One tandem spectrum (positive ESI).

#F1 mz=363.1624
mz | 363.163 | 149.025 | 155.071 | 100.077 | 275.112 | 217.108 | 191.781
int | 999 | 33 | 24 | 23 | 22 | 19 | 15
annotation | C16H27O9+ (precursor) | C8H5O3+ | - | - | C12H19O7+ | C10H17O5+ | -
Result: C16H27O9+; most likely C16H26O9 as [M+H]+. No structure assigned. Likely class: Carboxylic acids and derivatives. A better scan would help confirm this. Estimated probability 0.88. Retention time: 1.7 min.
Chance of each structure for C16H26O9 [M+H]+: 0.45 O=C(O)CCCCC(=O)OCCOCCOC(=O)CCCCC(=O)O; 0.55 not listed

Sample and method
Organism or sample type: Homo sapiens
Instrument: Q Exactive
Preparation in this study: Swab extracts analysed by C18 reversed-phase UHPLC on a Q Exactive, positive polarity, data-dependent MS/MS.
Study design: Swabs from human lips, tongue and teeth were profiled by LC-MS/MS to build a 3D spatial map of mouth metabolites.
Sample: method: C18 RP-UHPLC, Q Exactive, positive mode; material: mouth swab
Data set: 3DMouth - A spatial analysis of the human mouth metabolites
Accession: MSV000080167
